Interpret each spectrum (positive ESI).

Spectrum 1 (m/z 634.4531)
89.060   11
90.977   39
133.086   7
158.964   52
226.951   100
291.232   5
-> Composition C33H64NO10+; not identified further. Much of the strong signal is not assigned to this ion. Observed at 35.8 min.

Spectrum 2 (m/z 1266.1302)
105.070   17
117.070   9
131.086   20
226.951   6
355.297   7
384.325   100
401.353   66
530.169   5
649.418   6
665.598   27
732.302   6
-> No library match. No confident formula. Fragments with one fitting formula: 131.086 C10H11+, 117.070 C9H9+, 105.070 C8H9+. Observed at 35.8 min.

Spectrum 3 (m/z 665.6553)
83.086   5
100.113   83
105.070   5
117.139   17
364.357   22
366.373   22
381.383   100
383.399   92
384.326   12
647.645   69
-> C42H85N2O3+; most likely C42H84N2O3 as [M+H]+. No structure assigned. Observed at 35.8 min.

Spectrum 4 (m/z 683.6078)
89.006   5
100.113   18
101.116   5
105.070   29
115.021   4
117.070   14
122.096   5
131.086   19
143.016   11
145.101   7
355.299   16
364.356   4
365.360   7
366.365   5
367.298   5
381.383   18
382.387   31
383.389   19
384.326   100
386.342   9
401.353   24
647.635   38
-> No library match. No confident formula. Losses from the precursor: HCl to 647.635. Fragments with one fitting formula: 145.101 C11H13+, 131.086 C10H11+, 117.070 C9H9+, 105.070 C8H9+, 100.113 C6H14N+. Observed at 35.9 min.

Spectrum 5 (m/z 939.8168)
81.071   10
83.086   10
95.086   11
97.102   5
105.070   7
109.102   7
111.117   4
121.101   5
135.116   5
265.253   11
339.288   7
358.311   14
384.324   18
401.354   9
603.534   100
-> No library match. No confident formula. Fragments with one fitting formula: 121.101 C9H13+, 109.102 C8H13+, 105.070 C8H9+, 95.086 C7H11+, 83.086 C6H11+, 81.071 C6H9+. Observed at 35.9 min.

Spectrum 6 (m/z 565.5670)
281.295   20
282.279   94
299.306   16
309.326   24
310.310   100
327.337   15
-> Composition C36H73N2O2+; not identified further. Observed at 35.9 min.

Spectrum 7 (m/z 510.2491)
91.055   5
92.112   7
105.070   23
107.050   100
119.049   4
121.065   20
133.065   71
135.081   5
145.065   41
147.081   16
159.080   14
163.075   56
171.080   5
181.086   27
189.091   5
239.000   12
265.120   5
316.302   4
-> Best ion formula, uncertain: C29H36NO7+. Observed at 35.9 min.
Peak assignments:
  m/z 91.055 C7H7+
  m/z 105.070 C8H9+
  m/z 107.050 C7H7O+
  m/z 119.049 C8H7O+
  m/z 121.065 C8H9O+
  m/z 133.065 C9H9O+
  m/z 135.081 C9H11O+
  m/z 145.065 C10H9O+
  m/z 147.081 C10H11O+
  m/z 159.080 C11H11O+
  m/z 163.075 C10H11O2+
  m/z 171.080 C12H11O+
  m/z 181.086 C10H13O3+

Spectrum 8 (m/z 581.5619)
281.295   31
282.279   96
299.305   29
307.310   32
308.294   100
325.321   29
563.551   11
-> C36H73N2O3+; most likely C36H72N2O3 as [M+H]+. No structure assigned. Observed at 35.9 min.

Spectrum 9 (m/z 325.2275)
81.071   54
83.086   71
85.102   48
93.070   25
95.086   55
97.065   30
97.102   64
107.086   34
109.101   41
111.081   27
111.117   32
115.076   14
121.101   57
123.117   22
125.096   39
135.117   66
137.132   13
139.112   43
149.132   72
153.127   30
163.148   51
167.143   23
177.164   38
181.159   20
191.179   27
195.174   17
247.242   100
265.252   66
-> Composition C21H29N2O+; not identified further. Observed at 35.9 min.
Peak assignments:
  m/z 81.071 C6H9+
  m/z 83.086 C6H11+
  m/z 85.102 C6H13+
  m/z 93.070 C7H9+
  m/z 95.086 C7H11+
  m/z 97.065 C6H9O+
  m/z 97.102 C7H13+
  m/z 107.086 C8H11+
  m/z 109.101 C8H13+
  m/z 111.081 C7H11O+
  m/z 111.117 C8H15+
  m/z 121.101 C9H13+
  m/z 123.117 C9H15+
  m/z 125.096 C8H13O+
  m/z 135.117 C10H15+
  m/z 137.132 C10H17+
  m/z 139.112 C9H15O+
  m/z 149.132 C11H17+
  m/z 153.127 C10H17O+
  m/z 163.148 C12H19+
  m/z 167.143 C11H19O+
  m/z 177.164 C13H21+
  m/z 181.159 C12H21O+
  m/z 191.179 C14H23+
  m/z 195.174 C13H23O+

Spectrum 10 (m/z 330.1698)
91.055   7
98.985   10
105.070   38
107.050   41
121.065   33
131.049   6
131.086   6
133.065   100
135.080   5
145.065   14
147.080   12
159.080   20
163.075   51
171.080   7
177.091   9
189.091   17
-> [M+NH4]+ of C19H20O4; a weak lead is c1cc(OCC2CO2)ccc1Cc1ccc(OCC2CO2)cc1 or something close to it. Likely class: Benzene and substituted derivatives. Observed at 36.0 min.
Peak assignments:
  m/z 91.055 C7H7+
  m/z 105.070 C8H9+
  m/z 107.050 C7H7O+
  m/z 121.065 C8H9O+
  m/z 131.049 C9H7O+
  m/z 131.086 C10H11+
  m/z 133.065 C9H9O+
  m/z 145.065 C10H9O+
  m/z 147.080 C10H11O+
  m/z 159.080 C11H11O+
  m/z 163.075 C10H11O2+
  m/z 171.080 C12H11O+
  m/z 177.091 C11H13O2+
  m/z 189.091 C12H13O2+
Ranked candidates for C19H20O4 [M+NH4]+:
  c1cc(OCC2CO2)ccc1Cc1ccc(OCC2CO2)cc1 18%
  c1ccc(OCC2CO2)c(Cc2ccccc2OCC2CO2)c1 12%
  c1ccc(OCC2CO2)c(Cc2ccc(OCC3CO3)cc2)c1 7%
  something else 63%

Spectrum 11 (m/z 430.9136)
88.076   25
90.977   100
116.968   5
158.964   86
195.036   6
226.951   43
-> Likely salt cluster ion: C6H6O12Na7+. Observed at 36.0 min.

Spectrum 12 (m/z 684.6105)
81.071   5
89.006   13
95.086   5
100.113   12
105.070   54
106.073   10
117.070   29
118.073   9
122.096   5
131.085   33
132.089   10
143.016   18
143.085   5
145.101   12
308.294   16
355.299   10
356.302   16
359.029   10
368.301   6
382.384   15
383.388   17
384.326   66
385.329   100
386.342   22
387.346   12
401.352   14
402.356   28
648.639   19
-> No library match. No confident formula. Fragments with one fitting formula: 131.085 C10H11+, 117.070 C9H9+, 105.070 C8H9+, 100.113 C6H14N+, 81.071 C6H9+. Observed at 36.0 min.

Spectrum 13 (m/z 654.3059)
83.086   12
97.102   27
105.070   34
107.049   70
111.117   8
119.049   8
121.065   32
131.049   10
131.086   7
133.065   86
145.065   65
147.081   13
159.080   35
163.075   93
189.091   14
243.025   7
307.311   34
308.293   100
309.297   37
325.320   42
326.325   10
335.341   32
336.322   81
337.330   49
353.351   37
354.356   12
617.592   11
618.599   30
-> C39H44NO8+; most likely C39H40O8 as [M+NH4]+. No structure assigned. Observed at 36.0 min.
Peak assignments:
  m/z 83.086 C6H11+
  m/z 97.102 C7H13+
  m/z 105.070 C8H9+
  m/z 107.049 C7H7O+
  m/z 111.117 C8H15+
  m/z 119.049 C8H7O+
  m/z 121.065 C8H9O+
  m/z 131.049 C9H7O+
  m/z 131.086 C10H11+
  m/z 133.065 C9H9O+
  m/z 145.065 C10H9O+
  m/z 147.081 C10H11O+
  m/z 159.080 C11H11O+
  m/z 163.075 C10H11O2+
  m/z 189.091 C12H13O2+
Ranked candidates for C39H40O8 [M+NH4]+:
  c1cc(C(CC(c2ccc(OCC3CO3)cc2)c2ccc(OCC3CO3)cc2)c2ccc(OCC3CO3)cc2)ccc1OCC1CO1 7%
  c1ccc(OCC2CO2)c(Cc2cccc(Cc3cccc(Cc4ccccc4OCC4CO4)c3OCC3CO3)c2OCC2CO2)c1 4%
  something else 89%

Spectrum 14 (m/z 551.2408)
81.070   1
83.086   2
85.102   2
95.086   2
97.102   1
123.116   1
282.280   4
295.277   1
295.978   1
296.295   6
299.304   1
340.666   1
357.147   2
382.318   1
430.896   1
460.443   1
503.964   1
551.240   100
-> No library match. No confident formula. Fragments with one fitting formula: 97.102 C7H13+, 95.086 C7H11+, 85.102 C6H13+, 83.086 C6H11+, 81.070 C6H9+. Observed at 36.0 min.

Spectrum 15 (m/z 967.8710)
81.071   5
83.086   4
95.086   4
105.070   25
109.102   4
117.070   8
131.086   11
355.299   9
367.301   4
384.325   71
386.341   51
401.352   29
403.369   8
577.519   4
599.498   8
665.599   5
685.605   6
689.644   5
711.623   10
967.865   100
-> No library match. No confident formula. Fragments with one fitting formula: 131.086 C10H11+, 117.070 C9H9+, 109.102 C8H13+, 105.070 C8H9+, 95.086 C7H11+, 83.086 C6H11+, 81.071 C6H9+. Observed at 36.0 min.

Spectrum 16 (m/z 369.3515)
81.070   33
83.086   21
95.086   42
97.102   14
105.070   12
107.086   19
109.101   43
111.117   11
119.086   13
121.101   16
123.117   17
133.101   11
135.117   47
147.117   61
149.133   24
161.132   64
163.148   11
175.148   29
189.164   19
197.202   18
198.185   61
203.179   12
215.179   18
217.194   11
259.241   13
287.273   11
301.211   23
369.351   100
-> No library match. No confident formula. Fragments with one fitting formula: 149.133 C11H17+, 147.117 C11H15+, 135.117 C10H15+, 123.117 C9H15+, 121.101 C9H13+, 119.086 C9H11+, 111.117 C8H15+, 109.101 C8H13+, 107.086 C8H11+, 105.070 C8H9+, 97.102 C7H13+, 95.086 C7H11+, 83.086 C6H11+, 81.070 C6H9+. Observed at 36.1 min.

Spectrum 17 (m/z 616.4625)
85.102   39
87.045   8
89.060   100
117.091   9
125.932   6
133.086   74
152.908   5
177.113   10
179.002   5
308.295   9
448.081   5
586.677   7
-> [M+NH4]+ of C30H62O11; a weak lead is CCCCCCCCCCOCCOCCOCCOCCOCCOCCOCCOCCOCCOCCO or something close to it. Observed at 36.1 min.
Peak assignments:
  m/z 85.102 C6H13+
  m/z 87.045 C4H7O2+
  m/z 89.060 C4H9O2+
  m/z 117.091 C6H13O2+
  m/z 133.086 C6H13O3+
  m/z 177.113 C8H17O4+
  m/z 308.295 C20H38NO+
Ranked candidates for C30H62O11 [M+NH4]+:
  CCCCCCCCCCOCCOCCOCCOCCOCCOCCOCCOCCOCCOCCO 36%
  something else 64%

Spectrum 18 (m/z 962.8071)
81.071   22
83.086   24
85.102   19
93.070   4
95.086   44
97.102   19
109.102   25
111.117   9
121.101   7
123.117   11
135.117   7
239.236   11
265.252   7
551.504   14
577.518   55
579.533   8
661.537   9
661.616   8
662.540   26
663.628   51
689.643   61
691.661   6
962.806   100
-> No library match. No confident formula. Fragments with one fitting formula: 135.117 C10H15+, 123.117 C9H15+, 121.101 C9H13+, 111.117 C8H15+, 109.102 C8H13+, 97.102 C7H13+, 95.086 C7H11+, 93.070 C7H9+, 85.102 C6H13+, 83.086 C6H11+, 81.071 C6H9+. Observed at 36.1 min.

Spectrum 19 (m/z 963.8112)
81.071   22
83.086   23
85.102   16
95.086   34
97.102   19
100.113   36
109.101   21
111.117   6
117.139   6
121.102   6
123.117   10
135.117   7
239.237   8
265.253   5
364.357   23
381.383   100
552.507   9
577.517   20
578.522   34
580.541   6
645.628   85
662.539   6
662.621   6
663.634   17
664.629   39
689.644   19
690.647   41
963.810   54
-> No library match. No confident formula. Fragments with one fitting formula: 135.117 C10H15+, 123.117 C9H15+, 121.102 C9H13+, 117.139 C6H17N2+, 111.117 C8H15+, 109.101 C8H13+, 100.113 C6H14N+, 97.102 C7H13+, 95.086 C7H11+, 85.102 C6H13+, 83.086 C6H11+, 81.071 C6H9+. Observed at 36.1 min.

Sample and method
Organism or sample type: Homo sapiens
Mass spectrometer: Exactive (Thermo Scientific)
Preparation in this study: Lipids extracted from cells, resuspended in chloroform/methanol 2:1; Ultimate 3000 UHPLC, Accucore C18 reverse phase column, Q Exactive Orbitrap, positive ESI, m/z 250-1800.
This injection: material: hepatoma cells; strain: HepG2; treatment: palmitate; extract: chloroform/methanol
Dataset: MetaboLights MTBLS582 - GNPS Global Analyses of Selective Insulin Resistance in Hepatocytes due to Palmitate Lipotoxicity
